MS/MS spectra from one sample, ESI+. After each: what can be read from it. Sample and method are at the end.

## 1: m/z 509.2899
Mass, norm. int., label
509.288, 1000, C23H45N2O8S+ (precursor)
384.278, 833, C21H38NO5+
507.317, 563, 
343.169, 439, 
507.278, 357, 
297.212, 279, 
126.026, 262, 
259.195, 258, 
344.173, 238, 
180.108, 221, C7H18NO2S+
385.282, 220, 
471.287, 208, 
85.033, 203, 
351.186, 189, C16H31O6S+
255.174, 166, 
86.101, 124, 
385.142, 123, 
506.202, 120, 
330.178, 114, C16H28NO4S+
120.087, 113, 
260.200, 112, 
126.097, 108, 
Assignment: Likely formula C23H44N2O8S ([M+H]+, ion C23H45N2O8S+). (p = 0.78). tR 263 s.
Chance of each structure for C23H44N2O8S [M+H]+: C[N+](C)(C)CC(CC(=O)[O-])OC(=O)CCCCCCCCCCCCC(=O)NCCS(=O)(=O)O (in silico), p=23%; something else, p=77%

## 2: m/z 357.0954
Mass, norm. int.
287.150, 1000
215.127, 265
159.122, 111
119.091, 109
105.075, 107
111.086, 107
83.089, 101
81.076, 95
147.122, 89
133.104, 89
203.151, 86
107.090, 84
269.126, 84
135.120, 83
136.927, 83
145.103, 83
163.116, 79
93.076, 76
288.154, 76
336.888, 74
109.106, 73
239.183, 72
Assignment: Low-mass fragments fit 145.103 C11H13+. tR 253 s.

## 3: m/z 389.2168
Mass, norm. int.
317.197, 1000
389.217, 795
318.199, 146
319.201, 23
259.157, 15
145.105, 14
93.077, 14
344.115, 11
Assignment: Tentative composition C17H34NaO8+. (p = 0.80). tR 251 s.
Chance of each structure for C17H34O8 [M+Na]+: CCCCOCCOCCOCCOCCOCCOCCC(=O)O, p=37%; something else, p=63%

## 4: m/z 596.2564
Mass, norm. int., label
462.269, 1000, 
337.255, 468, 
463.273, 316, 
126.027, 186, 
319.245, 173, 
227.147, 166, C13H23OS+
208.067, 145, 
338.259, 137, 
464.271, 79, 
480.279, 78, 
199.152, 74, C12H23S+
478.264, 68, 
209.136, 65, C13H21S+
213.167, 62, 
335.240, 59, 
227.183, 55, 
159.121, 48, C9H19S+
320.250, 45, 
460.254, 43, 
241.199, 41, C15H29S+
352.160, 39, 
228.149, 31, 
Assignment: Tentatively 3-Sulfocholyltaurine, CC(CCC(=O)NCCS(=O)(=O)O)C1CCC2C3C(O)CC4CC(OS(=O)(=O)O)CCC4(C)C3CC(O)C12C or a related isomer (C26H45NO10S2, [M+H]+). Class: Steroids and steroid derivatives. (p = 0.53). tR 251 s.
Chance of each structure for C26H45NO10S2 [M+H]+: 3-Sulfocholyltaurine, CC(CCC(=O)NCCS(=O)(=O)O)C1CCC2C3C(O)CC4CC(OS(=O)(=O)O)CCC4(C)C3CC(O)C12C, p=40%; CC(CCC(=O)NCCS(=O)(=O)O)C1CCC2C3C(OS(=O)(=O)O)CC4CC(O)CCC4(C)C3CC(O)C12C, p=13%; CC(CCC(=O)NCCS(=O)(=O)O)C1CCC2C3C(OS(=O)(=O)O)C(O)C4CC(O)CCC4(C)C3CCC12C, p=6%; something else, p=41%

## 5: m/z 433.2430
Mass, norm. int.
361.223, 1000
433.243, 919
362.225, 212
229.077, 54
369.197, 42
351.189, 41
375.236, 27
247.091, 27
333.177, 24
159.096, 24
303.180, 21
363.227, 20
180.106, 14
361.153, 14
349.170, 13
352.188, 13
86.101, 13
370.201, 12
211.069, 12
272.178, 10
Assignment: Likely formula C19H38O9 ([M+Na]+, ion C19H38NaO9+). Class: Carboxylic acids and derivatives. (p = 0.72). tR 257 s.
Chance of each structure for C19H38O9 [M+Na]+: CCCCOCCOCCOCCOCCOCCOCCOCCC(=O)O, p=23%; something else, p=77%

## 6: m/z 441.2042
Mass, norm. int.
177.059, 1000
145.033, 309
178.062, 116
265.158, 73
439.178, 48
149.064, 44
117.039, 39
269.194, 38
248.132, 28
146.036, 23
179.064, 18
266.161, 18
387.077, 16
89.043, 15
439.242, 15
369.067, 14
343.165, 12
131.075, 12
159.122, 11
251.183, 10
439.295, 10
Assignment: Likely Diferuloyl putrescine, COc1cc(C=CC(=O)NCCCCNC(=O)C=Cc2ccc(O)c(OC)c2)ccc1O (C24H28N2O6, [M+H]+). Class: Cinnamic acids and derivatives. This scan alone may not settle the call. (p = 0.78). tR 261 s.
Chance of each structure for C24H28N2O6 [M+H]+: Diferuloyl putrescine, COc1cc(C=CC(=O)NCCCCNC(=O)C=Cc2ccc(O)c(OC)c2)ccc1O, p=78%; something else, p=22%

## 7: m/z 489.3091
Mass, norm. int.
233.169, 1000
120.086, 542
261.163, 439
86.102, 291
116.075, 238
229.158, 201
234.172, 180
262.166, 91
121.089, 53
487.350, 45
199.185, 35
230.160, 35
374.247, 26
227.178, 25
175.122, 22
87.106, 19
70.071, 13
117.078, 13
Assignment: Likely formula C26H40N4O5 ([M+H]+, ion C26H41N4O5+). Much of the strong signal is not assigned to this ion. tR 246 s.

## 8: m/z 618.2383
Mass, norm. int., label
148.008, 1000, C4H6NO3S+
520.270, 943, 
484.250, 926, 
502.260, 832, 
395.259, 631, 
521.273, 333, 
485.253, 313, 
503.263, 276, 
522.251, 251, 
462.269, 219, 
536.242, 211, C24H42NO8S2+ loss of C2H3NaO2
396.263, 184, 
538.279, 166, 
337.254, 161, 
377.249, 126, 
504.244, 95, 
359.237, 94, 
393.243, 88, 
486.249, 85, 
523.254, 79, 
537.237, 77, 
463.272, 77, 
Assignment: Tentatively 3-Sulfocholyltaurine, CC(CCC(=O)NCCS(=O)(=O)O)C1CCC2C3C(O)CC4CC(OS(=O)(=O)O)CCC4(C)C3CC(O)C12C or a related isomer (C26H45NO10S2, [M+Na]+). Class: Steroids and steroid derivatives. (p = 0.51). tR 254 s.
Chance of each structure for C26H45NO10S2 [M+Na]+: 3-Sulfocholyltaurine, CC(CCC(=O)NCCS(=O)(=O)O)C1CCC2C3C(O)CC4CC(OS(=O)(=O)O)CCC4(C)C3CC(O)C12C, p=13%; CC(CCC(=O)NCCS(=O)(=O)O)C1CCC2C3C(OS(=O)(=O)O)CC4CC(O)CCC4(C)C3CC(O)C12C, p=9%; CC(CCC(=O)NCCS(=O)(=O)O)C1CCC2C3C(OS(=O)(=O)O)C(O)C4CC(O)CCC4(C)C3CCC12C, p=7%; something else, p=71%

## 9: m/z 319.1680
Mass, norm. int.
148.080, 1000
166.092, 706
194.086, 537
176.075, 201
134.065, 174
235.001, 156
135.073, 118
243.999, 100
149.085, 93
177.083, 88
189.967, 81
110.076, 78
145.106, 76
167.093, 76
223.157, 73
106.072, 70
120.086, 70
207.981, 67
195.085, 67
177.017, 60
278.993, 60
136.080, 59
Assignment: Tentative composition C17H23N2O4+. This scan alone may not settle the call. Much of the strong signal is not assigned to this ion. tR 245 s.

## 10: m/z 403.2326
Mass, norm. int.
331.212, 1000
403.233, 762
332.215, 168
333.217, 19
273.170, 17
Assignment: Likely formula C18H36O8 ([M+Na]+, ion C18H36NaO8+). (p = 0.85). tR 267 s.
Chance of each structure for C18H36O8 [M+Na]+: CC(O)COC(C)COC(C)COC(C)COC(C)COCCC(=O)O, p=30%; CCC(C)COCCOCCOCCOCCOCCOCCC(=O)O, p=12%; CC(O)COC(C)COC(C)COC(C)COC(C)COC(C)C(=O)O (in silico), p=3%; something else, p=55%

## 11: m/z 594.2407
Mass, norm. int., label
462.269, 1000, C22H40NO9+
337.256, 475, 
478.265, 260, 
463.272, 252, 
335.240, 236, 
208.068, 211, 
460.254, 202, 
126.027, 187, 
227.147, 163, C13H23OS+
319.246, 150, 
480.276, 115, 
338.259, 100, 
479.268, 96, 
591.263, 91, 
336.243, 78, 
461.258, 74, 
353.249, 67, C24H33O2+
209.136, 65, 
199.151, 64, 
213.168, 62, C13H25S+
227.183, 53, 
352.159, 48, C18H26NO4S+
Assignment: Tentative composition C26H44NO10S2+. Class: Steroids and steroid derivatives. (p = 0.64). tR 248 s.
Chance of each structure for C26H43NO10S2 [M+H]+: CC(CCC(=O)NCCS(=O)(=O)O)C1CCC2C3C(O)C=C4CC(OS(=O)(=O)O)CCC4(C)C3CC(O)C12C, p=30%; something else, p=70%

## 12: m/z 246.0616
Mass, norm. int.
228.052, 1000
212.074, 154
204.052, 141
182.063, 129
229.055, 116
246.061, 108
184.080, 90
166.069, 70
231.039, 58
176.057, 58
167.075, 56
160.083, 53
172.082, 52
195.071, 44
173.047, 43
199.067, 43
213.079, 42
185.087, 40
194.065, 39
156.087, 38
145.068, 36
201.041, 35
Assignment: Tentative composition C13H12NO2S+. This scan alone may not settle the call. tR 264 s.

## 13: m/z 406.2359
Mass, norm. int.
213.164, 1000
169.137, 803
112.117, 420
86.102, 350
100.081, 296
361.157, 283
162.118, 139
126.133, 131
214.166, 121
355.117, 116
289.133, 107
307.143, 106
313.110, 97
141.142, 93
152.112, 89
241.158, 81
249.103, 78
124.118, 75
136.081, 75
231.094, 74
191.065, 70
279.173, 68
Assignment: Tentative composition C21H32N3O5+. This scan alone may not settle the call. Much of the strong signal is not assigned to this ion. tR 246 s.

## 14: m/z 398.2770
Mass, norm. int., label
331.212, 1000, C17H31O6+ loss of CH9NO2
131.075, 352, 
396.249, 79, 
103.080, 70, 
346.089, 49, 
381.313, 42, 
395.245, 40, 
379.251, 38, 
59.057, 35, 
133.107, 33, 
95.091, 33, 
175.080, 32, 
364.286, 31, 
361.291, 30, 
133.071, 30, 
132.079, 28, 
107.091, 24, 
273.183, 23, 
344.259, 23, 
346.279, 23, 
159.124, 22, 
110.074, 21, 
Assignment: Tentative composition C18H40NO8+. Another ion of the same compound would help confirm this. (p = 0.83). tR 268 s.

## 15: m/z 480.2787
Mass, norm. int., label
359.163, 1000, 
126.028, 367, 
462.269, 332, C26H40NO4S+ loss of H2O
337.253, 270, C24H33O+
120.086, 229, C5H14NS+
199.153, 211, C12H23S+
110.077, 203, 
159.121, 188, C9H19S+
211.152, 166, C13H23S+
208.066, 151, C7H14NO4S+
209.136, 146, C13H21S+
463.273, 139, 
319.245, 138, 
338.259, 137, 
227.145, 116, C16H19O+
130.056, 116, 
213.173, 107, 
133.106, 106, C7H17S+
86.103, 104, 
145.104, 98, C8H17S+
478.302, 95, 
147.120, 94, C8H19S+
Assignment: Tentative composition C26H42NO5S+. (p = 0.51). tR 257 s.
Chance of each structure for C26H45NO7S [M+H-2H2O]+: taurohyocholic acid, CC(CCC(=O)NCCS(=O)(=O)O)C1CCC2C3C(O)C(O)C4CC(O)CCC4(C)C3CCC12C, p=7%; Taurocholic acid, CC(CCC(=O)NCCS(=O)(=O)O)C1CCC2C3C(O)CC4CC(O)CCC4(C)C3CC(O)C12C, p=4%; something else, p=89%

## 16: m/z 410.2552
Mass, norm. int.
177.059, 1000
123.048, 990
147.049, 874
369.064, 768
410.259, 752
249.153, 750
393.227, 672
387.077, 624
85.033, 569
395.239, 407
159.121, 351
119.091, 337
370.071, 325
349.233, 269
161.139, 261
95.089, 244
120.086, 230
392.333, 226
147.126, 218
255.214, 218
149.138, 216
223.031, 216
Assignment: Tentative composition C22H36NO6+. Much of the strong signal is not assigned to this ion. tR 260 s.

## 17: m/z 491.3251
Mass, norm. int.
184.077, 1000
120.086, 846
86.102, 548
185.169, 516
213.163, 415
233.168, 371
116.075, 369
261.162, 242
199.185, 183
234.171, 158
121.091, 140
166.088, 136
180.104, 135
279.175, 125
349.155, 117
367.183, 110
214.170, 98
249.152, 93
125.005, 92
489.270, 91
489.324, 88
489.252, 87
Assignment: Likely formula C26H42N4O5 ([M+H]+, ion C26H43N4O5+). tR 260 s.

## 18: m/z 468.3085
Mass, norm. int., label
156.082, 1000, C11H10N+
468.309, 771, C24H42N3O6+ (precursor)
110.077, 449, 
422.302, 166, C23H40N3O4+ loss of CH2O2
157.084, 83, 
344.180, 73, 
466.294, 53, 
111.081, 53, 
180.105, 52, 
423.310, 51, 
86.103, 45, 
109.107, 43, 
297.130, 37, 
95.066, 30, 
199.185, 29, 
83.065, 29, 
159.095, 29, 
155.110, 25, 
424.309, 24, 
151.115, 24, 
244.172, 24, 
345.182, 21, 
Assignment: Likely formula C24H41N3O6 ([M+H]+, ion C24H42N3O6+). This scan alone may not settle the call. (p = 0.73). tR 258 s.

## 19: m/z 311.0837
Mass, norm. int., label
156.081, 1000, C11H10N+
156.016, 406, 
108.050, 379, C3H10NOS+
92.055, 226, C3H10NS+
311.084, 175, C12H15N4O4S+ (precursor)
245.106, 116, C12H13N4O2+ loss of H2O2S
154.066, 114, 
155.073, 80, 
173.063, 79, C8H13O2S+
218.026, 78, 
157.084, 60, 
230.083, 55, 
127.055, 42, C10H7+
141.058, 38, 
125.063, 32, 
109.052, 22, 
93.059, 21, 
157.018, 21, 
110.065, 19, 
158.013, 18, 
120.061, 17, 
126.070, 15, 
Assignment: Likely Sulfadimethoxine, COc1cc(NS(=O)(=O)c2ccc(N)cc2)nc(OC)n1 (C12H14N4O4S, [M+H]+). Class: Benzene and substituted derivatives. (p = 0.79). tR 248 s.
Chance of each structure for C12H14N4O4S [M+H]+: Sulfadimethoxine, COc1cc(NS(=O)(=O)c2ccc(N)cc2)nc(OC)n1, p=79%; sulphamoprine, COc1cc(OC)nc(NS(=O)(=O)c2ccc(N)cc2)n1, p=9%; Sulfadoxine, COc1ncnc(NS(=O)(=O)c2ccc(N)cc2)c1OC, p=5%; something else, p=7%

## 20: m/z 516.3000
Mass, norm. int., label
126.026, 1000, 
337.256, 730, 
462.270, 665, C26H40NO4S+ loss of 3 H2O
159.122, 305, C9H19S+
463.273, 290, 
355.266, 258, 
319.246, 238, 
208.067, 227, 
437.303, 204, 
480.285, 187, C26H42NO5S+ loss of 2 H2O
161.137, 179, C9H21S+
227.144, 146, C16H19O+
173.135, 144, C13H17+
147.121, 133, C8H19S+
500.219, 126, 
199.153, 125, C12H23S+
120.085, 111, C5H14NS+
338.261, 107, 
481.283, 105, 
189.130, 103, C10H21OS+
185.134, 94, C14H17+
175.153, 89, 
Assignment: Ion formula C26H46NO7S+; adduct and structure open. Class: Steroids and steroid derivatives. (p = 1.00). tR 254 s.

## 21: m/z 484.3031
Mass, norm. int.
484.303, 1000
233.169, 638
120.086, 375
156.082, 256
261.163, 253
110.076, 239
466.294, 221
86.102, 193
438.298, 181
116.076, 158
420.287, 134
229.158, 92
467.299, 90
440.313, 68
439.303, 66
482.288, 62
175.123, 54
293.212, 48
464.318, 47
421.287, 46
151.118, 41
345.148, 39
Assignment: Losses from the precursor: H2O to 466.294, CO2 to 440.313, CH2O2 to 438.298, CH2O2 + H2O to 420.287. Low-mass fragments fit 156.082 C11H10N+. tR 245 s.

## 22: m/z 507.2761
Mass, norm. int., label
507.277, 1000, C23H43N2O8S+ (precursor)
382.262, 521, 
435.257, 244, C20H39N2O6S+ loss of C3H4O2
126.027, 222, 
221.158, 211, C11H25O2S+
203.147, 117, C11H23OS+
383.264, 102, 
185.137, 80, C11H21S+
144.107, 76, 
137.101, 73, 
381.277, 71, 
85.035, 69, 
175.153, 62, 
119.090, 57, C6H15S+
436.264, 53, 
120.087, 46, 
346.172, 42, C16H28NO5S+
162.116, 41, 
222.160, 39, 
123.085, 37, 
161.137, 27, C9H21S+
328.162, 24, C16H26NO4S+
Assignment: Tentative composition C23H43N2O8S+. (p = 0.51). tR 252 s.

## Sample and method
Sample origin: Mus musculus
MS platform: impact
Preparation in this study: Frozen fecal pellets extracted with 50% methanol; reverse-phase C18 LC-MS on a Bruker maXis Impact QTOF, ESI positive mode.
Material: feces
Method: LC-MS C18 positive ESI, maXis Impact
Extract: 50% methanol
Health: healthy
Treatment: uninfected control
Time: day 49 post-infection
Latitude and longitude as deposited: 32.84 N, 117.26 W
Infection phase: post
Tags: Chagas, fecal, Trypanosoma cruzi
